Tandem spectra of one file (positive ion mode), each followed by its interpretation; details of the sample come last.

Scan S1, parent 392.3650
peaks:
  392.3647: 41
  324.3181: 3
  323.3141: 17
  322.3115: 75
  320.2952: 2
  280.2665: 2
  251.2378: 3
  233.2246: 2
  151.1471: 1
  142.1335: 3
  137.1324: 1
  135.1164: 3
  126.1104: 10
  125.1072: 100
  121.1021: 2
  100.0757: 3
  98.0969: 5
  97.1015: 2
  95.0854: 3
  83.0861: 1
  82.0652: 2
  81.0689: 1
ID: Fragments with one fitting formula: 125.1072 C7H13N2+. Tentative formulas, best first: C24H46N3O+ 0.20. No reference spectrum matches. Elutes at 492 s.

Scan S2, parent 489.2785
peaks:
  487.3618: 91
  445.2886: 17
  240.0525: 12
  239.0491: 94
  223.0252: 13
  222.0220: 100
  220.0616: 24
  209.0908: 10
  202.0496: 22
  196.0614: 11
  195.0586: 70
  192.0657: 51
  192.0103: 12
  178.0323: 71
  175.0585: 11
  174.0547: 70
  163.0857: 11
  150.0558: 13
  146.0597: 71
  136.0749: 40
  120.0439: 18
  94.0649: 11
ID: Precursor loses CO2 to 445.2886. Fragments with one fitting formula: 94.0649 C6H8N+. No confident formula. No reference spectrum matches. Elutes at 495 s.

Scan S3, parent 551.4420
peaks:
  551.4411: 19  # C32H59N2O5+ (precursor)
  533.4299: 7  # C32H57N2O4+ loss of H2O
  475.2967: 3
  385.3333: 4
  384.3315: 26
  383.3267: 100  # C22H43N2O3+ loss of C10H16O2
  366.3007: 13  # C22H40NO3+ loss of C10H19NO2
  365.3166: 17  # C22H41N2O2+ loss of C10H18O3
  321.2987: 4
  320.2935: 12  # C21H38NO+
  302.2171: 14
  301.2126: 85  # C15H29N2O4+
  284.1901: 13
  283.2027: 46  # C15H27N2O3+
  265.1900: 12  # C15H25N2O2+
  239.1817: 7
  238.1792: 23  # C14H24NO2+
  187.1323: 4
  133.0966: 22  # C5H13N2O2+
  117.0716: 5
  116.0694: 33  # C5H10NO2+
  115.0863: 88  # C5H11N2O+
ID: Tentative composition C32H59N2O5+. Elutes at 502 s.

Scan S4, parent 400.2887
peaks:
  353.2878: 9
  352.2862: 32
  306.2795: 8  # C20H36NO+ loss of C2H6O2S
  152.0543: 4
  151.0610: 6
  150.0584: 100  # C5H12NO2S+
  149.1328: 2
  135.1160: 5  # C10H15+
  135.0279: 2
  134.0346: 6
  133.0317: 72  # C5H9O2S+
  121.1014: 4  # C9H13+
  120.0800: 3
  109.1007: 3
  106.0488: 2
  105.0546: 4
  104.0526: 55  # C4H10NS+
  102.0548: 7  # C4H8NO2+
  97.1008: 2
  95.0855: 5  # C7H11+
  83.0857: 2
  81.0703: 3
ID: Tentatively the lipid FA 17:1 amide of methionine (C22H41NO3S, [M+H]+). Elutes at 503 s.

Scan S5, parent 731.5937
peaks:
  368.3072: 3
  367.3041: 25
  366.3009: 100  # C22H40NO3+
  320.2951: 3
  117.0735: 3
  116.0703: 60  # C5H10NO2+
ID: Tentative composition C44H79N2O6+. Elutes at 506 s.

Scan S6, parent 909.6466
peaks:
  457.3335: 2
  456.3306: 16
  455.3274: 50  # C28H43N2O3+
  438.3183: 2
  437.3169: 5  # C28H41N2O2+
  410.3249: 5
  409.3217: 15  # C27H41N2O+
  251.2368: 1
  206.1004: 12
  205.0972: 100  # C11H13N2O2+
  189.0740: 8
  188.0706: 69  # C11H10NO2+
  187.0866: 3
  160.0945: 3
  159.0915: 31  # C10H11N2+
  146.0600: 2
  132.0803: 1
  130.0648: 4
ID: Ion C56H85N4O6+, likely [2M+H]+ of C28H42N2O3; structure open. Likely class: Carboxylic acids and derivatives. Another ion of the same compound would help confirm this. Elutes at 508 s.

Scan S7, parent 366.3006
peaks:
  366.3011: 3  # C22H40NO3+ (precursor)
  322.3121: 1
  251.2372: 2
  233.2266: 2
  163.1482: 1
  151.1480: 1
  149.1322: 3
  135.1167: 7  # C10H15+
  123.1161: 1
  121.1008: 8  # C9H13+
  119.0889: 2
  118.0860: 45  # C5H12NO2+
  117.0733: 6
  116.0702: 100  # C5H10NO2+
  109.1007: 4
  107.0853: 4
  97.1008: 4
  95.0853: 11  # C7H11+
  93.0695: 4
  83.0853: 5  # C6H11+
  81.0698: 5  # C6H9+
  79.0540: 2
ID: Tentatively the lipid FA 17:2 amide of valine (C22H39NO3, [M+H]+). Elutes at 509 s.

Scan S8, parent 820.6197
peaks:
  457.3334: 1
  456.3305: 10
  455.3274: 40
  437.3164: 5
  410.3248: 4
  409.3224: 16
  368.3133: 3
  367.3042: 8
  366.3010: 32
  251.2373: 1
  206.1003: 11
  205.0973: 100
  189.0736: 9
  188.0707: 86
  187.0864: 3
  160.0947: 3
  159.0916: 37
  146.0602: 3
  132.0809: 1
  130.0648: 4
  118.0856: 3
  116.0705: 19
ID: Fragments with one fitting formula: 159.0916 C10H11N2+, 116.0705 C5H10NO2+. Often a marker: 159.0916 (tryptophan immonium); isomers are possible. No confident formula. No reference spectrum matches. Elutes at 509 s.

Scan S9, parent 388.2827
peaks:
  388.2843: 4  # C22H39NNaO3+ (precursor)
  294.2800: 1
  139.0944: 1
  138.0912: 11  # C8H12NO+
  122.0677: 10
  121.1006: 1
  121.0644: 100  # C8H9O+
  103.0538: 4
  95.0848: 1
  93.0692: 3
  91.0544: 1
ID: Ion C22H39NNaO3+, likely [M+Na]+ of C22H39NO3; structure open. Likely class: Carboxylic acids and derivatives. Another ion of the same compound would help confirm this. Elutes at 510 s.

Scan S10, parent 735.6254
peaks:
  370.3231: 2
  369.3195: 12
  368.3165: 48  # C22H42NO3+
  367.3047: 1
  366.3006: 5  # C22H40NO3+
  351.3096: 1
  350.3062: 5  # C22H40NO2+
  323.3147: 2
  322.3109: 12  # C21H40NO+
  251.2373: 5  # C17H31O+
  233.2263: 2
  149.1325: 1
  135.1166: 2
  121.1006: 1
  119.0894: 5
  118.0860: 100  # C5H12NO2+
  116.0702: 4
  95.0852: 1
ID: Tentative composition C44H83N2O6+. Elutes at 511 s.

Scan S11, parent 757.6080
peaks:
  392.3057: 1
  391.3018: 8
  390.2989: 33
  389.3254: 32
  388.3219: 100  # C25H42NO2+
  368.3157: 1
  139.0943: 3
  138.0912: 26  # C8H12NO+
  122.0682: 2
  121.0646: 24  # C8H9O+
  118.0861: 2
ID: Tentative composition C44H82N2NaO6+. Another ion of the same compound would help confirm this. Elutes at 511 s.

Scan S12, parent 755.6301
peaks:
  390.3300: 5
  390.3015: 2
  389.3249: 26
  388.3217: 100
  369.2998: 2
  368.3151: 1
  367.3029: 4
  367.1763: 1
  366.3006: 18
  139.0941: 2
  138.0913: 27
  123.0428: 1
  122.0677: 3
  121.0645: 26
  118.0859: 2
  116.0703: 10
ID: Fragments with one fitting formula: 138.0913 C8H12NO+, 116.0703 C5H10NO2+. No confident formula. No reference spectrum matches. Elutes at 513 s.

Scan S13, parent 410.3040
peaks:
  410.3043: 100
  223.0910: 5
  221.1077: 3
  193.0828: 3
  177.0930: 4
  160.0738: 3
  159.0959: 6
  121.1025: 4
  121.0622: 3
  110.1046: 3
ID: Ion formula C25H41NNaO2+; adduct and structure open. Another ion of the same compound would help confirm this. Elutes at 513 s.

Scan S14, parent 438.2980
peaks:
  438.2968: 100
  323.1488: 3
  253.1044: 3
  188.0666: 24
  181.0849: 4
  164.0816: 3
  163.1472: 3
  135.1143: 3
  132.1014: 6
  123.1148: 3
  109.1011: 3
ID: Fragments with one fitting formula: 163.1472 C12H19+, 109.1011 C8H13+. No confident formula. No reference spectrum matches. Elutes at 519 s.

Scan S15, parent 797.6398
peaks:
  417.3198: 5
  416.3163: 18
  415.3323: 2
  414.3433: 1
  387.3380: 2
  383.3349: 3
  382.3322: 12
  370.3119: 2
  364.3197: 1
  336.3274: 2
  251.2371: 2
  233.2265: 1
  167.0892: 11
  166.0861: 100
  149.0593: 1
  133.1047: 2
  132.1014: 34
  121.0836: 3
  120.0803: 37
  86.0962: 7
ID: Fragments with one fitting formula: 120.0803 C8H10N+, 86.0962 C5H12N+. Often a marker: 120.0803 (phenylalanine immonium); isomers are possible. No confident formula. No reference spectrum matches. Elutes at 522 s.

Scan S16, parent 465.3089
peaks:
  465.3093: 100  # C27H42N2NaO3+ (precursor)
  462.4404: 1
  290.2456: 1
  199.0553: 6
  198.0525: 56  # C10H9NNaO2+
ID: Ion C27H42N2NaO3+, likely [M+Na]+ of C27H42N2O3; structure open. Another ion of the same compound would help confirm this. Elutes at 523 s.

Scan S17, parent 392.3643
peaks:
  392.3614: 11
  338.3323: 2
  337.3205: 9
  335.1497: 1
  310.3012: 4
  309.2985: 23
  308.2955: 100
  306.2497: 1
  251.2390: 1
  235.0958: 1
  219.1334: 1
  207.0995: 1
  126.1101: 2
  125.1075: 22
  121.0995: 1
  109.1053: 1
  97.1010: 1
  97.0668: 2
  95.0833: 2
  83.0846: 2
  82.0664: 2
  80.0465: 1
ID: Fragments with one fitting formula: 125.1075 C7H13N2+. Tentative formulas, best first: C24H46N3O+ 0.48. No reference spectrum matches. Elutes at 525 s.

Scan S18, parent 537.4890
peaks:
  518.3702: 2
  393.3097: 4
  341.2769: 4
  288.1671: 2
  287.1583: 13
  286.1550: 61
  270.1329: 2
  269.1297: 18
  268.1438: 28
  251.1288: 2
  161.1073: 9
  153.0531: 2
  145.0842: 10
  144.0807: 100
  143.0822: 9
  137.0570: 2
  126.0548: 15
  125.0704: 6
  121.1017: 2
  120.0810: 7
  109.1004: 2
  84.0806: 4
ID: Fragments with one fitting formula: 161.1073 C10H13N2+, 144.0807 C10H10N+, 126.0548 C6H8NO2+, 120.0810 C8H10N+. No confident formula. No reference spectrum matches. Elutes at 526 s.

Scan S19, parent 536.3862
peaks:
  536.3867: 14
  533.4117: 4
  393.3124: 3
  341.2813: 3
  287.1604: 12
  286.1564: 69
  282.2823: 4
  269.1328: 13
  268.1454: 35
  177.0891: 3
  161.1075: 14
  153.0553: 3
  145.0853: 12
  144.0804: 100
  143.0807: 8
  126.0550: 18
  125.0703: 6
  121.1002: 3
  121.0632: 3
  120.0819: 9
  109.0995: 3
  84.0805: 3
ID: Fragments with one fitting formula: 144.0804 C10H10N+, 143.0807 C6H11N2O2+, 126.0550 C6H8NO2+. No confident formula. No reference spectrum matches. Elutes at 526 s.

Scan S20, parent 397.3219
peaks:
  395.1647: 4
  380.2937: 5  # C26H38NO+ loss of NH3
  211.0896: 4
  209.0775: 10
  207.0973: 4
  193.0872: 4
  167.0669: 6
  149.0612: 4
  148.0565: 4
  145.0851: 13
  144.0795: 100  # C10H10N+
  133.0327: 4
  130.0506: 6
  95.0903: 4
  93.0679: 5
ID: Probably FA 16:1 amide of tryptamine, C26H40N2O, as [M+H]+. Elutes at 526 s.

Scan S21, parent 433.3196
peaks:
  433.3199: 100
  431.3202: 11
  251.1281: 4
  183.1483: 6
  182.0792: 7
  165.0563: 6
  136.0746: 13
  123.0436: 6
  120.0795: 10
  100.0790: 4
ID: Ion formula C27H42N2NaO+; adduct and structure open. Another ion of the same compound would help confirm this. Elutes at 537 s.

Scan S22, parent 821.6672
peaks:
  413.3443: 4
  412.3411: 26
  411.3377: 87  # C27H43N2O+
  395.3147: 2
  394.3111: 7  # C27H40NO+
  268.2642: 1
  162.1104: 3
  161.1073: 31  # C10H13N2+
  145.0839: 10
  144.0806: 100  # C10H10N+
ID: Tentative composition C54H85N4O2+. Another ion of the same compound would help confirm this. Elutes at 541 s.

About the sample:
Acquired on: maXis
Study design: Crude synthetic mixtures of N-acyl amides, made with fatty acids of different chain lengths and unsaturation, were analysed by LC-MS/MS. The spectra serve as reference standards for reverse metabolomics searches of public datasets. There is no biological comparison.
Run type: standard
Method: LC-MS/MS positive mode, maXis Q-ToF
Material: synthetic N-acyl amide mixture from C17:1 fatty acid
Title: Synthetic mixtures of acyl amides
